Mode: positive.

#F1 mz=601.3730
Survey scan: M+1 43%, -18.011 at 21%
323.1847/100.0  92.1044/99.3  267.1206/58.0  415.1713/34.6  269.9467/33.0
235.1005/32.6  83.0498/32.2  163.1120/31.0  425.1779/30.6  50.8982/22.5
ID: Formula: undetermined. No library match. RT = 124 s Collision energy 30.

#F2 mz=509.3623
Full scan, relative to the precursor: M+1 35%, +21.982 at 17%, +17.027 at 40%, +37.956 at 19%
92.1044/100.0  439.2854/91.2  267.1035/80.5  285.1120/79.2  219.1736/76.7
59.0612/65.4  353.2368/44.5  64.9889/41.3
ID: Best ion formula, uncertain: C33H49O4+. This scan alone may not settle the call. RT = 124 s Collision energy 30.

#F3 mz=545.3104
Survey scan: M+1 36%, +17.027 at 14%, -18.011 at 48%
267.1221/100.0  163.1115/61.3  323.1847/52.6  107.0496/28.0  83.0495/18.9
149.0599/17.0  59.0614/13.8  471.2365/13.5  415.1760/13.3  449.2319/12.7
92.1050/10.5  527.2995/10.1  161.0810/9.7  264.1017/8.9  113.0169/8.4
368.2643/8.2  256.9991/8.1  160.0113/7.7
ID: Composition C31H45O8+; not identified further. RT = 124 s Collision energy 30.

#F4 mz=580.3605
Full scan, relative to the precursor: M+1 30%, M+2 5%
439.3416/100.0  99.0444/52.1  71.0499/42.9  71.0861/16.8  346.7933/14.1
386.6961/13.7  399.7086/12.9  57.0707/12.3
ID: Composition C28H55NO9P+; not identified further. This scan alone may not settle the call. RT = 123 s Collision energy 30.

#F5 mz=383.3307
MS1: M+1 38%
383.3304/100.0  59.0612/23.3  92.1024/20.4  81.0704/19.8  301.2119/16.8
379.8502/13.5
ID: Composition C27H43O+; not identified further. This scan alone may not settle the call. RT = 126 s Collision energy 30.

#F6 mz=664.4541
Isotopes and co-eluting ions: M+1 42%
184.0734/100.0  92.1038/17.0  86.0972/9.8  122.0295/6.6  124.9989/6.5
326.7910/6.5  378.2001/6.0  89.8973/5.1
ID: Probably PS O-28:1, C34H66NO9P, as [M+H]+. This scan alone may not settle the call. RT = 124 s Collision energy 30.
Annotated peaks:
  86.0972: C5H12N+
  184.0734: C5H15NO4P+

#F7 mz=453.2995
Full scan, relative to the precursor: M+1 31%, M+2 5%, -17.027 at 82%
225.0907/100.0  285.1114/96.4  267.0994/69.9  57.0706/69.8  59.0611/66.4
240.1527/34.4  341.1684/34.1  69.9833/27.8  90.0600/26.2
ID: Best ion formula, uncertain: C29H41O4+. RT = 124 s Collision energy 30.

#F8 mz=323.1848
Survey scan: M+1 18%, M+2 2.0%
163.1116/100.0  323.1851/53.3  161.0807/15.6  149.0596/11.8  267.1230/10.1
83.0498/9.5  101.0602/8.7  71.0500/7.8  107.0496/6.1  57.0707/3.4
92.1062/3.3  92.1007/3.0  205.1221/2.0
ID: Best ion formula, uncertain: C18H27O5+. RT = 123 s Collision energy 30.
Annotated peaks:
  71.0500: C4H7O+
  83.0498: C5H7O+
  101.0602: C5H9O2+
  107.0496: C7H7O+
  149.0596: C9H9O2+
  161.0807: C7H13O4+
  163.1116: C11H15O+
  267.1230: C14H19O5+ (loss of C4H8)
  323.1851: C18H27O5+ precursor
Candidates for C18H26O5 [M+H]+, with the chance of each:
  CC(C)(C)c1cc(CCC(=O)OCC2(CO)COC2)ccc1O (in silico): 0.14
  other: 0.86

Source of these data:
Source: Homo sapiens
Instrument: Thermo Q Exactive Orbitrap
Sample metadata: method: lipidomics, positive mode; material: cultured CD34+-derived reticulocytes; extract: MeOH:MeCN:H2O (5:3:2)
Project: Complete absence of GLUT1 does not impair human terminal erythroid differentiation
